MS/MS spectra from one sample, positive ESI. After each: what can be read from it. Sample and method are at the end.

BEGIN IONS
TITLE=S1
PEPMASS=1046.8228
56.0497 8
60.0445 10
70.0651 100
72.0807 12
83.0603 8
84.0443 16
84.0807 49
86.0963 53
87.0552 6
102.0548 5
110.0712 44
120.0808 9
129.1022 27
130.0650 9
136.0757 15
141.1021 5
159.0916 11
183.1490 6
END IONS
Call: Fragments with one fitting formula: 159.0916 C10H11N2+, 136.0757 C8H10NO+, 130.0650 C9H8N+, 129.1022 C6H13N2O+, 120.0808 C8H10N+, 110.0712 C5H8N3+, 102.0548 C4H8NO2+, 87.0552 C3H7N2O+, 86.0963 C5H12N+, 84.0807 C5H10N+, 84.0443 C4H6NO+, 83.0603 C4H7N2+, 72.0807 C4H10N+, 70.0651 C4H8N+, 60.0445 C2H6NO+, 56.0497 C3H6N+. Possible markers: 136.0757 (tyrosine immonium), 110.0712 (histidine immonium), 86.0963 (leucine or isoleucine immonium). No formula scored well. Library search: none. tR 290 s.

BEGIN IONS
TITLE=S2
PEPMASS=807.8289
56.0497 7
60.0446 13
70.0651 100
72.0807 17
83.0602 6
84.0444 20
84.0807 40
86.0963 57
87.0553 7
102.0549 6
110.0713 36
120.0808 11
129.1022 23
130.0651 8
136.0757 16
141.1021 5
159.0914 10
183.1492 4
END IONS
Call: Fragments with one fitting formula: 159.0914 C10H11N2+, 136.0757 C8H10NO+, 130.0651 C9H8N+, 129.1022 C6H13N2O+, 120.0808 C8H10N+, 110.0713 C5H8N3+, 102.0549 C4H8NO2+, 87.0553 C3H7N2O+, 86.0963 C5H12N+, 84.0807 C5H10N+, 84.0444 C4H6NO+, 83.0602 C4H7N2+, 72.0807 C4H10N+, 70.0651 C4H8N+, 60.0446 C2H6NO+, 56.0497 C3H6N+. Possible markers: 136.0757 (tyrosine immonium), 110.0713 (histidine immonium), 86.0963 (leucine or isoleucine immonium). No formula scored well. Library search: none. tR 290 s.

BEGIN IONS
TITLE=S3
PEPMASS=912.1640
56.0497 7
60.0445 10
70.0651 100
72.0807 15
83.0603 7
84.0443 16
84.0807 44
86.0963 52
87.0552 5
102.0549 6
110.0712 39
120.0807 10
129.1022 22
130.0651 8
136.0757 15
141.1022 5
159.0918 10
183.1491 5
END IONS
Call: Fragments with one fitting formula: 159.0918 C10H11N2+, 136.0757 C8H10NO+, 130.0651 C9H8N+, 129.1022 C6H13N2O+, 120.0807 C8H10N+, 110.0712 C5H8N3+, 102.0549 C4H8NO2+, 86.0963 C5H12N+, 84.0807 C5H10N+, 84.0443 C4H6NO+, 83.0603 C4H7N2+, 72.0807 C4H10N+, 70.0651 C4H8N+, 60.0445 C2H6NO+, 56.0497 C3H6N+. Possible markers: 110.0712 (histidine immonium), 86.0963 (leucine or isoleucine immonium), 84.0807 (lysine or pipecolate immonium). No formula scored well. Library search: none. tR 291 s.

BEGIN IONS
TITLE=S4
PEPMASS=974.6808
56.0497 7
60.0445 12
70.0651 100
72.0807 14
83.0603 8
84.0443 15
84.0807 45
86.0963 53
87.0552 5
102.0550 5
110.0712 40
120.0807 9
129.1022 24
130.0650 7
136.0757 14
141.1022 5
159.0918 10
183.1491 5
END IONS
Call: Fragments with one fitting formula: 159.0918 C10H11N2+, 141.1022 C7H13N2O+, 136.0757 C8H10NO+, 130.0650 C9H8N+, 129.1022 C6H13N2O+, 120.0807 C8H10N+, 110.0712 C5H8N3+, 102.0550 C4H8NO2+, 87.0552 C3H7N2O+, 86.0963 C5H12N+, 84.0807 C5H10N+, 84.0443 C4H6NO+, 83.0603 C4H7N2+, 72.0807 C4H10N+, 70.0651 C4H8N+, 60.0445 C2H6NO+, 56.0497 C3H6N+. Possible markers: 110.0712 (histidine immonium), 86.0963 (leucine or isoleucine immonium), 84.0807 (lysine or pipecolate immonium). No formula scored well. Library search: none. tR 291 s.

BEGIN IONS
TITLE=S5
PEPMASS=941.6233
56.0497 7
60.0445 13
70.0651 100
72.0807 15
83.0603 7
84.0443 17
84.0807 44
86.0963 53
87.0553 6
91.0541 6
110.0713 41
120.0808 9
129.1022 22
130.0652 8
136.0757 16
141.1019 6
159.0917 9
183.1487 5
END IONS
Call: Fragments with one fitting formula: 159.0917 C10H11N2+, 141.1019 C7H13N2O+, 136.0757 C8H10NO+, 130.0652 C9H8N+, 129.1022 C6H13N2O+, 120.0808 C8H10N+, 110.0713 C5H8N3+, 91.0541 C7H7+, 87.0553 C3H7N2O+, 86.0963 C5H12N+, 84.0807 C5H10N+, 84.0443 C4H6NO+, 83.0603 C4H7N2+, 72.0807 C4H10N+, 70.0651 C4H8N+, 60.0445 C2H6NO+, 56.0497 C3H6N+. Possible markers: 136.0757 (tyrosine immonium), 110.0713 (histidine immonium), 86.0963 (leucine or isoleucine immonium). No formula scored well. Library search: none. tR 291 s.

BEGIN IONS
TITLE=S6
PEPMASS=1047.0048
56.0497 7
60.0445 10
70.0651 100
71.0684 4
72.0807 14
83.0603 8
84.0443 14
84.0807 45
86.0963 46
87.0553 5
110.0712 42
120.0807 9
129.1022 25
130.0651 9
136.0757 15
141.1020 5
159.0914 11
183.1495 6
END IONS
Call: Fragments with one fitting formula: 159.0914 C10H11N2+, 136.0757 C8H10NO+, 130.0651 C9H8N+, 129.1022 C6H13N2O+, 120.0807 C8H10N+, 110.0712 C5H8N3+, 87.0553 C3H7N2O+, 86.0963 C5H12N+, 84.0807 C5H10N+, 84.0443 C4H6NO+, 83.0603 C4H7N2+, 72.0807 C4H10N+, 70.0651 C4H8N+, 60.0445 C2H6NO+, 56.0497 C3H6N+. Possible markers: 136.0757 (tyrosine immonium), 110.0712 (histidine immonium), 86.0963 (leucine or isoleucine immonium). No formula scored well. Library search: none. tR 291 s.

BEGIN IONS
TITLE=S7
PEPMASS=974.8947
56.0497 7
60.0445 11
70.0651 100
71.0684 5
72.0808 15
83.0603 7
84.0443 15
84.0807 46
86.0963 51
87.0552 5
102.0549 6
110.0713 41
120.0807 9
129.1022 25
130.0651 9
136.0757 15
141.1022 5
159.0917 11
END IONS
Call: Fragments with one fitting formula: 159.0917 C10H11N2+, 136.0757 C8H10NO+, 130.0651 C9H8N+, 129.1022 C6H13N2O+, 120.0807 C8H10N+, 110.0713 C5H8N3+, 102.0549 C4H8NO2+, 87.0552 C3H7N2O+, 86.0963 C5H12N+, 84.0807 C5H10N+, 84.0443 C4H6NO+, 83.0603 C4H7N2+, 72.0808 C4H10N+, 70.0651 C4H8N+, 60.0445 C2H6NO+, 56.0497 C3H6N+. Possible markers: 136.0757 (tyrosine immonium), 110.0713 (histidine immonium), 86.0963 (leucine or isoleucine immonium). No formula scored well. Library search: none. tR 292 s.

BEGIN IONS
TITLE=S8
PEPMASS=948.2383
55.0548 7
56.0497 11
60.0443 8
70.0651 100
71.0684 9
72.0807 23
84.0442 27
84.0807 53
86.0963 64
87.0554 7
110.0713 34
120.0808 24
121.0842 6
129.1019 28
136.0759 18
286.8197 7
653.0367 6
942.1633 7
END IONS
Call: Fragments with one fitting formula: 136.0759 C8H10NO+, 120.0808 C8H10N+, 110.0713 C5H8N3+, 87.0554 C3H7N2O+, 86.0963 C5H12N+, 84.0807 C5H10N+, 84.0442 C4H6NO+, 72.0807 C4H10N+, 70.0651 C4H8N+, 60.0443 C2H6NO+, 56.0497 C3H6N+, 55.0548 C4H7+. Possible markers: 136.0759 (tyrosine immonium), 120.0808 (phenylalanine immonium), 110.0713 (histidine immonium). No formula scored well. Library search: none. tR 292 s.

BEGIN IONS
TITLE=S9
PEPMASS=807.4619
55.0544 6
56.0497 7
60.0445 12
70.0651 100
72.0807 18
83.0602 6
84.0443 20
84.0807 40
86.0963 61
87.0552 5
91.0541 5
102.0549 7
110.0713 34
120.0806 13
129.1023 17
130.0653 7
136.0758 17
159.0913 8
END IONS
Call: Fragments with one fitting formula: 159.0913 C10H11N2+, 136.0758 C8H10NO+, 130.0653 C9H8N+, 129.1023 C6H13N2O+, 120.0806 C8H10N+, 110.0713 C5H8N3+, 102.0549 C4H8NO2+, 87.0552 C3H7N2O+, 86.0963 C5H12N+, 84.0807 C5H10N+, 84.0443 C4H6NO+, 83.0602 C4H7N2+, 72.0807 C4H10N+, 70.0651 C4H8N+, 60.0445 C2H6NO+, 56.0497 C3H6N+, 55.0544 C4H7+. Possible markers: 136.0758 (tyrosine immonium), 110.0713 (histidine immonium), 86.0963 (leucine or isoleucine immonium). No formula scored well. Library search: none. tR 293 s.

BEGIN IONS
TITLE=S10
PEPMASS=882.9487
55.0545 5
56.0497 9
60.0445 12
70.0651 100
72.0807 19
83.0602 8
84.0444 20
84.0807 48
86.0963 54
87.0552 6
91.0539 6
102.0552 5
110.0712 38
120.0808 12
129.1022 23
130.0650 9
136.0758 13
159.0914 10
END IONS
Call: Fragments with one fitting formula: 159.0914 C10H11N2+, 136.0758 C8H10NO+, 130.0650 C9H8N+, 129.1022 C6H13N2O+, 120.0808 C8H10N+, 110.0712 C5H8N3+, 102.0552 C4H8NO2+, 91.0539 C7H7+, 87.0552 C3H7N2O+, 86.0963 C5H12N+, 84.0807 C5H10N+, 84.0444 C4H6NO+, 83.0602 C4H7N2+, 72.0807 C4H10N+, 70.0651 C4H8N+, 60.0445 C2H6NO+, 56.0497 C3H6N+. Possible markers: 110.0712 (histidine immonium), 86.0963 (leucine or isoleucine immonium), 84.0807 (lysine or pipecolate immonium). No formula scored well. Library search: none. tR 293 s.

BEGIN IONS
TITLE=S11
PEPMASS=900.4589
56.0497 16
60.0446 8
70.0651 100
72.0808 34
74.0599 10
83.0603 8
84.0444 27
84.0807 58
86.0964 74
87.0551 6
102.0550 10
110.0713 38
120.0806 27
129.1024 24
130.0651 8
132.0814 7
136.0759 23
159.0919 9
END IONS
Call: Fragments with one fitting formula: 159.0919 C10H11N2+, 136.0759 C8H10NO+, 132.0814 C9H10N+, 130.0651 C9H8N+, 129.1024 C6H13N2O+, 120.0806 C8H10N+, 110.0713 C5H8N3+, 102.0550 C4H8NO2+, 87.0551 C3H7N2O+, 86.0964 C5H12N+, 84.0807 C5H10N+, 84.0444 C4H6NO+, 83.0603 C4H7N2+, 74.0599 C3H8NO+, 72.0808 C4H10N+, 70.0651 C4H8N+, 60.0446 C2H6NO+, 56.0497 C3H6N+. Possible markers: 136.0759 (tyrosine immonium), 120.0806 (phenylalanine immonium), 110.0713 (histidine immonium). No formula scored well. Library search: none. tR 294 s.

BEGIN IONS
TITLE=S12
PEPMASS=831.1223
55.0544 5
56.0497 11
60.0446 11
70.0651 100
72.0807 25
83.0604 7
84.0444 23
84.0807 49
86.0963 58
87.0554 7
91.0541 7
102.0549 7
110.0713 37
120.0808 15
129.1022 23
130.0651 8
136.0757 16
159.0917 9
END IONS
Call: Fragments with one fitting formula: 159.0917 C10H11N2+, 136.0757 C8H10NO+, 130.0651 C9H8N+, 129.1022 C6H13N2O+, 120.0808 C8H10N+, 110.0713 C5H8N3+, 102.0549 C4H8NO2+, 91.0541 C7H7+, 87.0554 C3H7N2O+, 86.0963 C5H12N+, 84.0807 C5H10N+, 84.0444 C4H6NO+, 83.0604 C4H7N2+, 72.0807 C4H10N+, 70.0651 C4H8N+, 60.0446 C2H6NO+, 56.0497 C3H6N+, 55.0544 C4H7+. Possible markers: 136.0757 (tyrosine immonium), 110.0713 (histidine immonium), 86.0963 (leucine or isoleucine immonium). No formula scored well. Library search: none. tR 294 s.

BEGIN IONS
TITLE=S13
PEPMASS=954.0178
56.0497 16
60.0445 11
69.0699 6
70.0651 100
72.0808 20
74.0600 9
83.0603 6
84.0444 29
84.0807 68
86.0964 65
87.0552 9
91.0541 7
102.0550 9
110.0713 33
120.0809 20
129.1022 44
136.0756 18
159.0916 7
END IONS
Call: Fragments with one fitting formula: 159.0916 C10H11N2+, 136.0756 C8H10NO+, 129.1022 C6H13N2O+, 120.0809 C8H10N+, 110.0713 C5H8N3+, 102.0550 C4H8NO2+, 91.0541 C7H7+, 87.0552 C3H7N2O+, 86.0964 C5H12N+, 84.0807 C5H10N+, 84.0444 C4H6NO+, 83.0603 C4H7N2+, 74.0600 C3H8NO+, 72.0808 C4H10N+, 70.0651 C4H8N+, 69.0699 C5H9+, 60.0445 C2H6NO+, 56.0497 C3H6N+. Possible markers: 136.0756 (tyrosine immonium), 120.0809 (phenylalanine immonium), 110.0713 (histidine immonium). No formula scored well. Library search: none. tR 294 s.

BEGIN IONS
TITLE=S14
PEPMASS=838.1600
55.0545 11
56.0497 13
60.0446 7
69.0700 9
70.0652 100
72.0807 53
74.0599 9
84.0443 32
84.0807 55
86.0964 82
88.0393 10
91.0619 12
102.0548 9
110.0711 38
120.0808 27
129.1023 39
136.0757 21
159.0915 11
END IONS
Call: Fragments with one fitting formula: 159.0915 C10H11N2+, 136.0757 C8H10NO+, 129.1023 C6H13N2O+, 120.0808 C8H10N+, 110.0711 C5H8N3+, 102.0548 C4H8NO2+, 88.0393 C3H6NO2+, 86.0964 C5H12N+, 84.0807 C5H10N+, 84.0443 C4H6NO+, 74.0599 C3H8NO+, 72.0807 C4H10N+, 70.0652 C4H8N+, 69.0700 C5H9+, 60.0446 C2H6NO+, 56.0497 C3H6N+, 55.0545 C4H7+. Possible markers: 136.0757 (tyrosine immonium), 120.0808 (phenylalanine immonium), 110.0711 (histidine immonium). No formula scored well. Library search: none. tR 294 s.

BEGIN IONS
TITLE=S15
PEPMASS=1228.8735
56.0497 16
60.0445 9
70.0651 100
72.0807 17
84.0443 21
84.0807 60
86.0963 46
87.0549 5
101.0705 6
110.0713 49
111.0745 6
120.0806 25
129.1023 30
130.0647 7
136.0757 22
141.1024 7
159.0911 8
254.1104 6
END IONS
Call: Fragments with one fitting formula: 159.0911 C10H11N2+, 141.1024 C7H13N2O+, 136.0757 C8H10NO+, 130.0647 C9H8N+, 129.1023 C6H13N2O+, 120.0806 C8H10N+, 110.0713 C5H8N3+, 101.0705 C4H9N2O+, 87.0549 C3H7N2O+, 86.0963 C5H12N+, 84.0807 C5H10N+, 84.0443 C4H6NO+, 72.0807 C4H10N+, 70.0651 C4H8N+, 60.0445 C2H6NO+, 56.0497 C3H6N+. Possible markers: 136.0757 (tyrosine immonium), 120.0806 (phenylalanine immonium), 110.0713 (histidine immonium). No formula scored well. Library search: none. tR 294 s.

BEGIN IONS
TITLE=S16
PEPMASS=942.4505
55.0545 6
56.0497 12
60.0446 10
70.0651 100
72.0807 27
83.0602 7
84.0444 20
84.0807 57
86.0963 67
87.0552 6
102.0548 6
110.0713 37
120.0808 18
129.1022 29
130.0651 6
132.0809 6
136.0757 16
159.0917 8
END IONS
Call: Fragments with one fitting formula: 159.0917 C10H11N2+, 136.0757 C8H10NO+, 132.0809 C9H10N+, 130.0651 C9H8N+, 129.1022 C6H13N2O+, 120.0808 C8H10N+, 110.0713 C5H8N3+, 102.0548 C4H8NO2+, 87.0552 C3H7N2O+, 86.0963 C5H12N+, 84.0807 C5H10N+, 84.0444 C4H6NO+, 83.0602 C4H7N2+, 72.0807 C4H10N+, 70.0651 C4H8N+, 60.0446 C2H6NO+, 56.0497 C3H6N+, 55.0545 C4H7+. Possible markers: 136.0757 (tyrosine immonium), 120.0808 (phenylalanine immonium), 110.0713 (histidine immonium). No formula scored well. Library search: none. tR 295 s.

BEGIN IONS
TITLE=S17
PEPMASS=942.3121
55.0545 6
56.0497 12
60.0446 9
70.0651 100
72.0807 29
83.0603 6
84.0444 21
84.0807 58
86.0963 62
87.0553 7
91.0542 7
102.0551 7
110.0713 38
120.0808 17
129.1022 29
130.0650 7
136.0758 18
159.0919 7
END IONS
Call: Fragments with one fitting formula: 159.0919 C10H11N2+, 136.0758 C8H10NO+, 130.0650 C9H8N+, 129.1022 C6H13N2O+, 120.0808 C8H10N+, 110.0713 C5H8N3+, 102.0551 C4H8NO2+, 91.0542 C7H7+, 87.0553 C3H7N2O+, 86.0963 C5H12N+, 84.0807 C5H10N+, 84.0444 C4H6NO+, 83.0603 C4H7N2+, 72.0807 C4H10N+, 70.0651 C4H8N+, 60.0446 C2H6NO+, 56.0497 C3H6N+, 55.0545 C4H7+. Possible markers: 136.0758 (tyrosine immonium), 120.0808 (phenylalanine immonium), 110.0713 (histidine immonium). No formula scored well. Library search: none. tR 295 s.

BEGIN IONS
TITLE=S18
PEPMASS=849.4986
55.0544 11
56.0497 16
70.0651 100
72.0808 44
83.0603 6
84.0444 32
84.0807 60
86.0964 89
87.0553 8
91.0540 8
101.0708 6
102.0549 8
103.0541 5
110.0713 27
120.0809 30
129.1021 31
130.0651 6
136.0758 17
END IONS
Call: Fragments with one fitting formula: 136.0758 C8H10NO+, 130.0651 C9H8N+, 129.1021 C6H13N2O+, 120.0809 C8H10N+, 110.0713 C5H8N3+, 103.0541 C8H7+, 102.0549 C4H8NO2+, 101.0708 C4H9N2O+, 91.0540 C7H7+, 87.0553 C3H7N2O+, 86.0964 C5H12N+, 84.0807 C5H10N+, 84.0444 C4H6NO+, 83.0603 C4H7N2+, 72.0808 C4H10N+, 70.0651 C4H8N+, 56.0497 C3H6N+, 55.0544 C4H7+. Possible markers: 136.0758 (tyrosine immonium), 120.0809 (phenylalanine immonium), 110.0713 (histidine immonium). No formula scored well. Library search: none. tR 295 s.

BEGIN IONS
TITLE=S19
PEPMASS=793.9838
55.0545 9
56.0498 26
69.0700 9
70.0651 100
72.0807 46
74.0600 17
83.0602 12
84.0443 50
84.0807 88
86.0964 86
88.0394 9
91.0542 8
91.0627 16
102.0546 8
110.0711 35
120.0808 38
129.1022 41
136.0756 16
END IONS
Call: Fragments with one fitting formula: 136.0756 C8H10NO+, 129.1022 C6H13N2O+, 120.0808 C8H10N+, 110.0711 C5H8N3+, 102.0546 C4H8NO2+, 91.0542 C7H7+, 88.0394 C3H6NO2+, 86.0964 C5H12N+, 84.0807 C5H10N+, 84.0443 C4H6NO+, 83.0602 C4H7N2+, 74.0600 C3H8NO+, 72.0807 C4H10N+, 70.0651 C4H8N+, 69.0700 C5H9+, 56.0498 C3H6N+, 55.0545 C4H7+. Possible markers: 136.0756 (tyrosine immonium), 120.0808 (phenylalanine immonium), 110.0711 (histidine immonium). No formula scored well. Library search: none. tR 295 s.

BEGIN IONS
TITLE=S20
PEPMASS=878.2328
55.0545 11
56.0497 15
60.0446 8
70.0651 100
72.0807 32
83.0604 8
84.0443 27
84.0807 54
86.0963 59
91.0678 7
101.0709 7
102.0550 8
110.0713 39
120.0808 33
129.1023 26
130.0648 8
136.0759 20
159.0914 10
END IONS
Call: Fragments with one fitting formula: 159.0914 C10H11N2+, 136.0759 C8H10NO+, 130.0648 C9H8N+, 129.1023 C6H13N2O+, 120.0808 C8H10N+, 110.0713 C5H8N3+, 102.0550 C4H8NO2+, 101.0709 C4H9N2O+, 86.0963 C5H12N+, 84.0807 C5H10N+, 84.0443 C4H6NO+, 83.0604 C4H7N2+, 72.0807 C4H10N+, 70.0651 C4H8N+, 60.0446 C2H6NO+, 56.0497 C3H6N+, 55.0545 C4H7+. Possible markers: 136.0759 (tyrosine immonium), 120.0808 (phenylalanine immonium), 110.0713 (histidine immonium). No formula scored well. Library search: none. tR 295 s.

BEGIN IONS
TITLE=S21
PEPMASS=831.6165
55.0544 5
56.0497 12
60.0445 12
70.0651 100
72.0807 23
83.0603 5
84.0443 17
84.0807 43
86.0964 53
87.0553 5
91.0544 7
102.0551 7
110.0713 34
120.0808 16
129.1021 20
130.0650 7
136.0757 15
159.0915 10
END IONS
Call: Fragments with one fitting formula: 159.0915 C10H11N2+, 136.0757 C8H10NO+, 130.0650 C9H8N+, 129.1021 C6H13N2O+, 120.0808 C8H10N+, 110.0713 C5H8N3+, 102.0551 C4H8NO2+, 91.0544 C7H7+, 87.0553 C3H7N2O+, 86.0964 C5H12N+, 84.0807 C5H10N+, 84.0443 C4H6NO+, 83.0603 C4H7N2+, 72.0807 C4H10N+, 70.0651 C4H8N+, 60.0445 C2H6NO+, 56.0497 C3H6N+. Possible markers: 120.0808 (phenylalanine immonium), 110.0713 (histidine immonium), 86.0964 (leucine or isoleucine immonium). No formula scored well. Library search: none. tR 296 s.

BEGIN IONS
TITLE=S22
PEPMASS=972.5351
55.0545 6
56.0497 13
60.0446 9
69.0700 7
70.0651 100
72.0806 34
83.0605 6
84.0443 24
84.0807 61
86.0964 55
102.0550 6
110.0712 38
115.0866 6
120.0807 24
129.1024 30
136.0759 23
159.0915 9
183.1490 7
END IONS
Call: Fragments with one fitting formula: 159.0915 C10H11N2+, 136.0759 C8H10NO+, 129.1024 C6H13N2O+, 120.0807 C8H10N+, 115.0866 C5H11N2O+, 110.0712 C5H8N3+, 102.0550 C4H8NO2+, 86.0964 C5H12N+, 84.0807 C5H10N+, 84.0443 C4H6NO+, 83.0605 C4H7N2+, 72.0806 C4H10N+, 70.0651 C4H8N+, 69.0700 C5H9+, 60.0446 C2H6NO+, 56.0497 C3H6N+, 55.0545 C4H7+. Possible markers: 136.0759 (tyrosine immonium), 120.0807 (phenylalanine immonium), 110.0712 (histidine immonium). No formula scored well. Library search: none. tR 296 s.

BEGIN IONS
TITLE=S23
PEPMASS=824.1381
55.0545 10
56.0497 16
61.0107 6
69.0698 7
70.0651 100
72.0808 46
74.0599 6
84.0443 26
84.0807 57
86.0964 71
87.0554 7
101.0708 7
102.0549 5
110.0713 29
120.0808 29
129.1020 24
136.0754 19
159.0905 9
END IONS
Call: Fragments with one fitting formula: 136.0754 C8H10NO+, 129.1020 C6H13N2O+, 120.0808 C8H10N+, 110.0713 C5H8N3+, 102.0549 C4H8NO2+, 101.0708 C4H9N2O+, 87.0554 C3H7N2O+, 86.0964 C5H12N+, 84.0807 C5H10N+, 84.0443 C4H6NO+, 74.0599 C3H8NO+, 72.0808 C4H10N+, 70.0651 C4H8N+, 69.0698 C5H9+, 56.0497 C3H6N+, 55.0545 C4H7+. Possible markers: 136.0754 (tyrosine immonium), 120.0808 (phenylalanine immonium), 110.0713 (histidine immonium). No formula scored well. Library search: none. tR 296 s.

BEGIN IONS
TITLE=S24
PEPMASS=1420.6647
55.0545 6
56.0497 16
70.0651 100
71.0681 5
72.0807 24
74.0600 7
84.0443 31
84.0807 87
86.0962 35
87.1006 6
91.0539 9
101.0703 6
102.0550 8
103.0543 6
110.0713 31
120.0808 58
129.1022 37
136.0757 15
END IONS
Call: Fragments with one fitting formula: 136.0757 C8H10NO+, 129.1022 C6H13N2O+, 120.0808 C8H10N+, 110.0713 C5H8N3+, 103.0543 C8H7+, 102.0550 C4H8NO2+, 101.0703 C4H9N2O+, 91.0539 C7H7+, 86.0962 C5H12N+, 84.0807 C5H10N+, 84.0443 C4H6NO+, 74.0600 C3H8NO+, 72.0807 C4H10N+, 70.0651 C4H8N+, 56.0497 C3H6N+, 55.0545 C4H7+. Possible markers: 136.0757 (tyrosine immonium), 120.0808 (phenylalanine immonium), 110.0713 (histidine immonium). No formula scored well. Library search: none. tR 297 s.

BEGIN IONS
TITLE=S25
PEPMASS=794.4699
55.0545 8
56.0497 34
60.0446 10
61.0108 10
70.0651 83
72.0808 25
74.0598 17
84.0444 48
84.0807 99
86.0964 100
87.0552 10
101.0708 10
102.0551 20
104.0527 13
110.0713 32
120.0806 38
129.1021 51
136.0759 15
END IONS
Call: Fragments with one fitting formula: 136.0759 C8H10NO+, 129.1021 C6H13N2O+, 120.0806 C8H10N+, 110.0713 C5H8N3+, 102.0551 C4H8NO2+, 101.0708 C4H9N2O+, 87.0552 C3H7N2O+, 86.0964 C5H12N+, 84.0807 C5H10N+, 84.0444 C4H6NO+, 74.0598 C3H8NO+, 72.0808 C4H10N+, 70.0651 C4H8N+, 60.0446 C2H6NO+, 56.0497 C3H6N+, 55.0545 C4H7+. Possible markers: 120.0806 (phenylalanine immonium), 110.0713 (histidine immonium), 86.0964 (leucine or isoleucine immonium). No formula scored well. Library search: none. tR 297 s.

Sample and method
Sample origin: Mus musculus
MS platform: Q Exactive
Material: cecum
Extract: 70% methanol
Project: BAAT knockout mouse metabolome
Keywords: Mouse, bile acid, BAAT
